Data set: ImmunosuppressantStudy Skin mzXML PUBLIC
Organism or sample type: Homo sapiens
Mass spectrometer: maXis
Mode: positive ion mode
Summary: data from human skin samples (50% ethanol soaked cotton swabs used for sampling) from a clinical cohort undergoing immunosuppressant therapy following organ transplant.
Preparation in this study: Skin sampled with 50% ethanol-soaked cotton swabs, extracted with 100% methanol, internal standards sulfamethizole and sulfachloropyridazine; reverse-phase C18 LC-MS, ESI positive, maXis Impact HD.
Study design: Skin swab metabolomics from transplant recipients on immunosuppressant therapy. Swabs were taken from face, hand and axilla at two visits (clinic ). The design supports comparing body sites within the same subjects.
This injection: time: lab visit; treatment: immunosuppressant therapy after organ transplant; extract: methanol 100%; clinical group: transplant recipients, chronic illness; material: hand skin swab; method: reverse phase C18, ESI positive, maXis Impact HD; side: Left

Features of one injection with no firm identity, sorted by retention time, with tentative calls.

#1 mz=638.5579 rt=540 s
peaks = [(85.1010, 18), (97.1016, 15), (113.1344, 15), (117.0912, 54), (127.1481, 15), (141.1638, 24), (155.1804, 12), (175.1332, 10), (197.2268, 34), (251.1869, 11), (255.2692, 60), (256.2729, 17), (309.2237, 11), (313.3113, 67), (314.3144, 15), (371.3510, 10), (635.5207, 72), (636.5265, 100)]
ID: Likely formula C35H72O8 ([M+NH4]+, ion C35H76NO8+). This scan alone may not settle the call. Confidence 0.84.
Ranked candidates for C35H72O8 [M+NH4]+: 0.14 CCCCCCCCCCCCCCOCC(C)OCC(C)OCC(C)OCC(C)OCC(C)OCC(C)OCC(C)O (in silico) | 0.86 none of these
Annotated peaks: 313.3113: C20H41O2+ | 255.2692: C17H35O+ | 251.1869: C12H27O5+ | 197.2268: C14H29+ | 175.1332: C9H19O3+ | 155.1804: C11H23+ | 141.1638: C10H21+ | 127.1481: C9H19+ | 117.0912: C6H13O2+ | 97.1016: C7H13+ | 85.1010: C6H13+

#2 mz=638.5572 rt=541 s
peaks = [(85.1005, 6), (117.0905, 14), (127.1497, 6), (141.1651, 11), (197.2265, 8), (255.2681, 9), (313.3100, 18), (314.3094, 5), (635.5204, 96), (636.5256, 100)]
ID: Ion formula probably C35H76NO8+. This scan alone may not settle the call. Some main peaks are unassigned, so the spectrum may be mixed.

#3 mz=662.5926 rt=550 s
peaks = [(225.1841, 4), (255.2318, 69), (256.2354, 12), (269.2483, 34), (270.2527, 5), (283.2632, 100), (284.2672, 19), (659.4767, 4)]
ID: [M+NH4]+ of C38H76O7; a weak lead is CCCCCCCCCCCCCCCC(=O)OCCOCCOCCOCCOCCOCCCCCCCCCCCC or something close to it. Confidence 0.52.
Annotated peaks: 283.2632: C18H35O2+ | 269.2483: C17H33O2+ | 255.2318: C16H31O2+ | 225.1841: C14H25O2+

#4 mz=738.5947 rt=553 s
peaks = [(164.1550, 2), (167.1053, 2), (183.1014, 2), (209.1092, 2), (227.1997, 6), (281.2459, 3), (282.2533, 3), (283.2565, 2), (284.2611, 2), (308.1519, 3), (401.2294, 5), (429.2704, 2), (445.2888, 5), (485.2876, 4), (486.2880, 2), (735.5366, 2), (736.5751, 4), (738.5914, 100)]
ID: Unassigned.

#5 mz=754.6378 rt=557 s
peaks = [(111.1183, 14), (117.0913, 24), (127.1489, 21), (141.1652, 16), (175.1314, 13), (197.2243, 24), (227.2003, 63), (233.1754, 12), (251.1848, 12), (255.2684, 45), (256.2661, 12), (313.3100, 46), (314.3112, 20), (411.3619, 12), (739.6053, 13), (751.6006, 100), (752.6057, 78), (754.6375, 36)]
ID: Low-mass fragments fit 127.1489 C9H19+.

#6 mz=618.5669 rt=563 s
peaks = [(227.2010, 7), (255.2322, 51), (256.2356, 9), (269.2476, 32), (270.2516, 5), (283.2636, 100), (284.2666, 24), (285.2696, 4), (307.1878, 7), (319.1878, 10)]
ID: Likely formula C36H72O6 ([M+NH4]+, ion C36H76NO6+). Likely class: Fatty Acyls. Confidence 0.77.
Ranked candidates for C36H72O6 [M+NH4]+: 0.26 2-[2-[2-(2-dodecoxyethoxy)ethoxy]ethoxy]ethyl hexadecanoate, CCCCCCCCCCCCCCCC(=O)OCCOCCOCCOCCOCCCCCCCCCCCC | 0.09 CCCCCCCCCCCCCCCCCCCCCCCCCCCC(=O)OCCOCCOCCOCCO (in silico) | 0.65 none of these
Annotated peaks: 283.2636: C18H35O2+ | 269.2476: C17H33O2+ | 255.2322: C16H31O2+ | 227.2010: C14H27O2+

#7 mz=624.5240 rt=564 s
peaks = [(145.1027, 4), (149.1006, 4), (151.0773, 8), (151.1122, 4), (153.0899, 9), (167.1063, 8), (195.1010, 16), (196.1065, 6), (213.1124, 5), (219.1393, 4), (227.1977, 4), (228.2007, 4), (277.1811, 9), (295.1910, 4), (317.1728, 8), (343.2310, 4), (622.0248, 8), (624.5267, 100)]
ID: Ion formula probably C37H70NO6+. This scan alone may not settle the call.

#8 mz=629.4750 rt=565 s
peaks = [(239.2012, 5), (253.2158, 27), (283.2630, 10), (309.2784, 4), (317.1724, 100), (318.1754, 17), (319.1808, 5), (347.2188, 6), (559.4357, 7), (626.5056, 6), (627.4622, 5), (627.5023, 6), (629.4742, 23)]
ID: Ion formula probably C37H66NaO6+. This ion alone may not settle the call. Confidence 0.67.
Annotated peaks: 629.4742: C37H66NaO6+ precursor | 347.2188: C19H32NaO4+ | 317.1724: C17H26NaO4+ | 283.2630: C18H35O2+ | 253.2158: C16H29O2+ | 239.2012: C15H27O2+

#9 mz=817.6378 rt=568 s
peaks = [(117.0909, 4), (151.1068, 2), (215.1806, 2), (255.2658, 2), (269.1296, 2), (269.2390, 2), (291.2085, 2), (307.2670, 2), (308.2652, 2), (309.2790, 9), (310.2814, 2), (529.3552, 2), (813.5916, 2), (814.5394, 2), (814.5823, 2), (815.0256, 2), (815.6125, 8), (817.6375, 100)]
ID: Ion formula probably C44H90NaO11+. This ion alone may not settle the call.

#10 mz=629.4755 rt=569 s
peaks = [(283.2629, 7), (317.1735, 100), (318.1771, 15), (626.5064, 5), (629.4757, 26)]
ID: Ion formula probably C37H66NaO6+. This ion alone may not settle the call. Confidence 0.59.
Annotated peaks: 629.4757: C37H66NaO6+ precursor | 283.2629: C18H35O2+

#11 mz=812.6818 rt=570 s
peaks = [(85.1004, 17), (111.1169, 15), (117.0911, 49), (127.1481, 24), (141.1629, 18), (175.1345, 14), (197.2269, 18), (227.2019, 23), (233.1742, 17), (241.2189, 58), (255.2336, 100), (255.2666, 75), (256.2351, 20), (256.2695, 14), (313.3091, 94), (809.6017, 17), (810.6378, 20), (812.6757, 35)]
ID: Likely formula C44H90O11 ([M+NH4]+, ion C44H94NO11+). This scan alone may not settle the call. Confidence 0.85.
Ranked candidates for C44H90O11 [M+NH4]+: 0.39 CCCCCCCCCCCCOCCOCCOCCOCCOCCOCCOCCOCCOCCOCCOCCCCCCCCCCCC | 0.61 none of these
Annotated peaks: 812.6757: C44H94NO11+ precursor | 313.3091: C20H41O2+ | 255.2336: C16H31O2+ | 233.1742: C12H25O4+ | 227.2019: C14H27O2+ | 197.2269: C14H29+ | 175.1345: C12H17N+• | 141.1629: C10H21+ | 127.1481: C9H19+ | 117.0911: C6H13O2+ | 111.1169: C8H15+ | 85.1004: C6H13+

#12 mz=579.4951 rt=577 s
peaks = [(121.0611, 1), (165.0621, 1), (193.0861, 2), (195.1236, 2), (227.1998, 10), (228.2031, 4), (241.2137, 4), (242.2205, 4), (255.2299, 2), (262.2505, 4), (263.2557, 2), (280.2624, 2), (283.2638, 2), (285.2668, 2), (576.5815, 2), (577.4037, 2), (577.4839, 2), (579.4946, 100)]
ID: Ion formula probably C34H68NaO5+. This ion alone may not settle the call.

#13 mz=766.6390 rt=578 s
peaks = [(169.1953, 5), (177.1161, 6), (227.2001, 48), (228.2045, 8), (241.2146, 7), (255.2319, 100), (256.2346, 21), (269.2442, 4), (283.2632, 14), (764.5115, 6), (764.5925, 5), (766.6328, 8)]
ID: Ion formula probably C42H88NO10+. Confidence 0.66.
Ranked candidates for C42H84O10 [M+NH4]+: 0.14 CCCCCCCCCCCCCC(=O)OCCOCCOCCOCCOCCOCCOCCOCCOCCCCCCCCCCCC (in silico) | 0.03 CCCCCCCCCCCCCCOCCOCCOCCOCCOCCOCCOCCOCCOC(=O)CCCCCCCCCCC (in silico) | 0.83 none of these
Annotated peaks: 766.6328: C42H88NO10+ precursor | 283.2632: C18H35O2+ | 255.2319: C16H31O2+ | 227.2001: C14H27O2+ | 169.1953: C12H25+

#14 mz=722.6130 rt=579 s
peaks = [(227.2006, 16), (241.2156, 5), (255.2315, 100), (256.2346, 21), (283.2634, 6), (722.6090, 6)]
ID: Tentative formulas, best first: C40H84NO9+ (59% of fragment height).

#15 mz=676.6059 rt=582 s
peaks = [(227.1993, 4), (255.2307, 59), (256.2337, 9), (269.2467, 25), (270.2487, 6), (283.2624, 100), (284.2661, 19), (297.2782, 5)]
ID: Tentative formulas, best first: C43H82NO2S+ (66% of fragment height); C46H78NO2+ (66% of fragment height). Under C43H82NO2S+: fragments: 297.2782 C19H37O2+, 283.2624 C18H35O2+, 269.2467 C17H33O2+, 255.2307 C16H31O2+, 227.1993 C14H27O2+.
